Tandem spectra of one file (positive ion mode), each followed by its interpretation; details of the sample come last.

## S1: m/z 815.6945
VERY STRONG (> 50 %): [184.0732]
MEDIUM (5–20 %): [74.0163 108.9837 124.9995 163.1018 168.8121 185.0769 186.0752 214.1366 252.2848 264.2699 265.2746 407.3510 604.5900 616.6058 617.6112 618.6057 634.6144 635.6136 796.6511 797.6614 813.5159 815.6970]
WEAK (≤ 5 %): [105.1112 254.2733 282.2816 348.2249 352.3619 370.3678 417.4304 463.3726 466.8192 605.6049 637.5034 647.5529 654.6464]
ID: No formula scored well. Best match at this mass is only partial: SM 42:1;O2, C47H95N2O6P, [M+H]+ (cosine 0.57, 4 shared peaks). tR 12.7 min.

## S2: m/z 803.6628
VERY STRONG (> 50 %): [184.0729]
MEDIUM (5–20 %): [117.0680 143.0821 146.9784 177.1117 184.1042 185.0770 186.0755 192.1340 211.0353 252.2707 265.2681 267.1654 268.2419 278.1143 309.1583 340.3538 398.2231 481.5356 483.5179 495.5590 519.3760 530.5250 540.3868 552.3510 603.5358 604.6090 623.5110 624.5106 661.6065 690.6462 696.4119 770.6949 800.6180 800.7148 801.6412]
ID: Tentative composition C45H92N2O7P+. tR 12.9 min.
Peak formulas, by exact mass: 143.0821 = C6H11N2O2+; 278.1143 = C11H21NO5P+; 481.5356 = C33H69O+; 495.5590 = C33H71N2+; 623.5110 = C33H72N2O6P+

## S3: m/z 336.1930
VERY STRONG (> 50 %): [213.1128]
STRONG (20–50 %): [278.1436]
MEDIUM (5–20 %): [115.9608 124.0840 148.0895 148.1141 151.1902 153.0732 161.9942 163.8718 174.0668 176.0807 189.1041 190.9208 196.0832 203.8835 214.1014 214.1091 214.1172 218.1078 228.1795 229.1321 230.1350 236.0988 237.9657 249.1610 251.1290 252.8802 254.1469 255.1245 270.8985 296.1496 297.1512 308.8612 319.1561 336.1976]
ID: Tentative composition C18H22N7+. This scan alone may not settle the call. Some main peaks are unassigned, so the spectrum may be mixed. tR 13.3 min.

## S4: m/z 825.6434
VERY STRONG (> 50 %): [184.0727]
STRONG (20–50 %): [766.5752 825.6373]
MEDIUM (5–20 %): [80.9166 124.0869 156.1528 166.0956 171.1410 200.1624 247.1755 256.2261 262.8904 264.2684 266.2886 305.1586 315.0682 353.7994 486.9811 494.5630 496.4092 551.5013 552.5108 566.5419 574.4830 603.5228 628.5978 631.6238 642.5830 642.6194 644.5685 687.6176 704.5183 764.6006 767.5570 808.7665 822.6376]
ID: Tentative composition C47H90N2O7P+. tR 13.2 min.
Peak formulas, by exact mass: 256.2261 = C15H30NO2+; 494.5630 = C34H72N+; 496.4092 = C26H59NO5P+; 551.5013 = C35H67O4+; 574.4830 = C36H64NO4+; 642.5830 = C42H76NO3+; 642.6194 = C43H80NO2+; 766.5752 = C44H81NO7P+ loss of C3H9N; 825.6373 = C47H90N2O7P+ precursor

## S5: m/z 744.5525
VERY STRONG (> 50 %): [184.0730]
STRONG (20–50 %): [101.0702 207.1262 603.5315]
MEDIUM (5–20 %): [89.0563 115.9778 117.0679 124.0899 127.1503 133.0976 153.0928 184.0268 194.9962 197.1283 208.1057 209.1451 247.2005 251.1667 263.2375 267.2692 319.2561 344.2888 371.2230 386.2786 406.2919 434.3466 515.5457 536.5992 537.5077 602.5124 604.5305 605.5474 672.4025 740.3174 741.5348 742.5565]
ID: Tentative composition C41H79NO8P+. Class: Glycerophospholipids. (p = 0.74). tR 12.5 min.
Peak formulas, by exact mass: 207.1262 = C12H17NO2+•; 263.2375 = C18H31O+; 267.2692 = C18H35O+; 371.2230 = C23H31O4+; 602.5124 = C38H68NO4+; 603.5315 = C39H71O4+; 604.5305 = C38H70NO4+; 605.5474 = C39H73O4+

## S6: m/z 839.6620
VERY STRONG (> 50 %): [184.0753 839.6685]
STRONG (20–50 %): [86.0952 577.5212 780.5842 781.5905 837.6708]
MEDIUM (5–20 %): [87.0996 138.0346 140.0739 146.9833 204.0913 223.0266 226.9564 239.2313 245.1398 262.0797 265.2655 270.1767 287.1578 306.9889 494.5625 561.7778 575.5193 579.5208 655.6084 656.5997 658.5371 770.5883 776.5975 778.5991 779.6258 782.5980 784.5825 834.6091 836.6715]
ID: Tentatively the lipid PC O-40:5 (C48H88NO7P, [M+NH4]+). (p = 0.57). tR 13.2 min.
Peak formulas, by exact mass: 146.9833 = C4H4O4P+; 223.0266 = C9H8N2O3P+; 494.5625 = C34H72N+; 579.5208 = C32H72N2O4P+; 770.5883 = C43H83N2O7P+•; 776.5975 = C46H83NO6P+ loss of C2H9NO; 778.5991 = C45H83N2O6P+•; 779.6258 = C47H88O6P+ loss of CH4N2O; 780.5842 = C45H83NO7P+ loss of C3H9N; 839.6685 = C48H92N2O7P+ precursor

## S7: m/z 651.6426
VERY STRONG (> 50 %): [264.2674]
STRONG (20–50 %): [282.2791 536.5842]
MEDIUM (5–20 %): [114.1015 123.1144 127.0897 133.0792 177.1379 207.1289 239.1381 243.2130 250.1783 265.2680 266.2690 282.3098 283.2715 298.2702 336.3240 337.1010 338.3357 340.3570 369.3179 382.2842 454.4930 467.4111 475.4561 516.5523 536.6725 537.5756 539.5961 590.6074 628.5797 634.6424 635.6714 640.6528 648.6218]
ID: Fragments with one fitting formula: 114.1015 C5H12N3+. Ranked ion formulas (unconfirmed): C41H83N2O3+ 0.18. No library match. tR 13.0 min.

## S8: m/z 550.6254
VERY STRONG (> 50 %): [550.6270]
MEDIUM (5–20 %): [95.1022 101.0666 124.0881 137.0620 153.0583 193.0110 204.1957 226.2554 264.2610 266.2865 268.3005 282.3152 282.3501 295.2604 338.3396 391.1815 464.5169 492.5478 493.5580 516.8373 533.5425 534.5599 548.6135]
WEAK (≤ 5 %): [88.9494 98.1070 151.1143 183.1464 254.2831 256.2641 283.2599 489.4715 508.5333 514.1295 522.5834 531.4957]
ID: Tentative composition C38H80N+. This scan alone may not settle the call. tR 12.5 min.

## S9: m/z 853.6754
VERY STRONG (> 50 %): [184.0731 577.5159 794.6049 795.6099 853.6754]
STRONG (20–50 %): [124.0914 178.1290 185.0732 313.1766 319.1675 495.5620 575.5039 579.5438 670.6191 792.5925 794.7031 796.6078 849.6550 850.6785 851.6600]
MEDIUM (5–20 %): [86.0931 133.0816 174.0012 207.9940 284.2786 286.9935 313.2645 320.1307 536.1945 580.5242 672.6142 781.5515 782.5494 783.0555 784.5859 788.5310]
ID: Tentative composition C49H94N2O7P+. This scan alone may not settle the call. tR 13.2 min.

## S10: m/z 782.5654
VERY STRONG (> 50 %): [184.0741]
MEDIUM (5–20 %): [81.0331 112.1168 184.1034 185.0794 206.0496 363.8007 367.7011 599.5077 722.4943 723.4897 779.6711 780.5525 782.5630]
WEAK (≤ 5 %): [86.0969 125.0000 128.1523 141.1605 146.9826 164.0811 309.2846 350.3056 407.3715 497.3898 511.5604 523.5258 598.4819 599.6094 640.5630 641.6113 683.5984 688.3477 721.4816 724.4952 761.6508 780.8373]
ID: Likely formula C44H80NO8P ([M+H]+, ion C44H81NO8P+). (p = 0.77). tR 12.3 min.
Peak formulas, by exact mass: 81.0331 = C5H5O+; 86.0969 = C5H12N+; 125.0000 = C2H6O4P+; 350.3056 = C22H40NO2+; 523.5258 = C38H67+; 599.6094 = C42H79O+; 782.5630 = C44H81NO8P+ precursor

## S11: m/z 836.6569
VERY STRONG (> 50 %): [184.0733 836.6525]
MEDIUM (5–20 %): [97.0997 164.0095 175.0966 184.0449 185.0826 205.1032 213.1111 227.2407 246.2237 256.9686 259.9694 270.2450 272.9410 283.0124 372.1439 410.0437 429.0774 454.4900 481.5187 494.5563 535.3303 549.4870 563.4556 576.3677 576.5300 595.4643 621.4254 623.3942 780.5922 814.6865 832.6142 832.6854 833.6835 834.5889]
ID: Tentative composition C49H91NO7P+. This scan alone may not settle the call. (p = 0.73). tR 12.5 min.
Peak formulas, by exact mass: 164.0095 = C4H7NO4P+; 175.0966 = C8H15O4+; 213.1111 = C11H17O4+; 549.4870 = C35H65O4+; 563.4556 = C35H64O3P+; 621.4254 = C36H62O6P+; 780.5922 = C45H83NO7P+ loss of C4H8; 836.6525 = C49H91NO7P+ precursor

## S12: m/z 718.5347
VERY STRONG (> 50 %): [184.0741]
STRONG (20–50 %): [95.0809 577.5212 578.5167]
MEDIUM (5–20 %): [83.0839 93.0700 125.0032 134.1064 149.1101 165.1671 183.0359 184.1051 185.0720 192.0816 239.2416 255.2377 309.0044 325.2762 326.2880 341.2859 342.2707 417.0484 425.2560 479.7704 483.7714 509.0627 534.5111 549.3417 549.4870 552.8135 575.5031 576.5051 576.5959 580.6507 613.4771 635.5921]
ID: Tentative composition C39H77NO8P+. (p = 0.81). tR 13.3 min.
Peak formulas, by exact mass: 93.0700 = C7H9+; 192.0816 = C14H10N+; 325.2762 = C23H35N+•; 549.4870 = C35H65O4+; 575.5031 = C37H67O4+; 577.5212 = C37H69O4+; 578.5167 = C36H68NO4+; 613.4771 = C32H70O8P+

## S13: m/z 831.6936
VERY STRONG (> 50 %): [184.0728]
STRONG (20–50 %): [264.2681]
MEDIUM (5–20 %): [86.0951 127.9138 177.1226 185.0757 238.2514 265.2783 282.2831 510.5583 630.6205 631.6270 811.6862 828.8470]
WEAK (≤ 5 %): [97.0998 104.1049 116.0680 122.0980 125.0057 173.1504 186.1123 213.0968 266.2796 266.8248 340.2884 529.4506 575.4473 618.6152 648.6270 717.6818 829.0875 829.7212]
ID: Likely formula C47H95N2O7P ([M+H]+, ion C47H96N2O7P+). Class: Glycerophospholipids. (p = 0.74). tR 12.3 min.
Peak formulas, by exact mass: 177.1226 = C7H17N2O3+; 186.1123 = C9H16NO3+; 238.2514 = C16H32N+; 510.5583 = C34H72NO+; 529.4506 = C30H62N2O3P+; 618.6152 = C41H80NO2+; 630.6205 = C42H80NO2+; 648.6270 = C42H82NO3+

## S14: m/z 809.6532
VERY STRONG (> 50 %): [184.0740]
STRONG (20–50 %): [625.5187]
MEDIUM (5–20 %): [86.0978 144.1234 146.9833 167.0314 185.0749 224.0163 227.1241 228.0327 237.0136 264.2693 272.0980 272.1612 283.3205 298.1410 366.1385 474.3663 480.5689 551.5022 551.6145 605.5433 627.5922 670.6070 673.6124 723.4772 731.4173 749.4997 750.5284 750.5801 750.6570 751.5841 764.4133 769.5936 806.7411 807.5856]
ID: Likely formula C47H89N2O6P ([M+H]+, ion C47H90N2O6P+). (p = 0.74). tR 13.2 min.
Peak formulas, by exact mass: 146.9833 = C4H4O4P+; 272.1612 = C10H27NO5P+; 298.1410 = C11H25NO6P+; 551.6145 = C38H79O+; 750.5801 = C44H81NO6P+ loss of C3H9N; 751.5841 = C44H82NO6P+•

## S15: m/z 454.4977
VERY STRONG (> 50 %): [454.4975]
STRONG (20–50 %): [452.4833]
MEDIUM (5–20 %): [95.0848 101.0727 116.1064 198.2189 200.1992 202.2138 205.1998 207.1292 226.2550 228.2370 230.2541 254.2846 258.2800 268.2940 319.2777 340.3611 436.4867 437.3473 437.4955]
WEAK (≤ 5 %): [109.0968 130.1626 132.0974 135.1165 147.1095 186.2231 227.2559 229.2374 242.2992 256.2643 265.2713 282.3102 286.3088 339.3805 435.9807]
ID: Tentative composition C30H64NO+. tR 12.1 min.

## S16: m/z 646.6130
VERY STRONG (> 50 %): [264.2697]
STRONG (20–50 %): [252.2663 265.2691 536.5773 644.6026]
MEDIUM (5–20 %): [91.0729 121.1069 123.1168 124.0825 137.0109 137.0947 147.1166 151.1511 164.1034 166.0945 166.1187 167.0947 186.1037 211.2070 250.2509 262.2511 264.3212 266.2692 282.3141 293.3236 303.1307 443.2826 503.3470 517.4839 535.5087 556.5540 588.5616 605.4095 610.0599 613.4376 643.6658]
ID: Tentative composition C42H80NO3+. tR 12.8 min.

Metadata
Source given for the study: Pseudomonas aeruginosa group
Acquired on: maXis
Health: cystic fibrosis
Material: sputum culture in artificial CF medium
Setting: pH 6
Title: WinCF pH Experiments
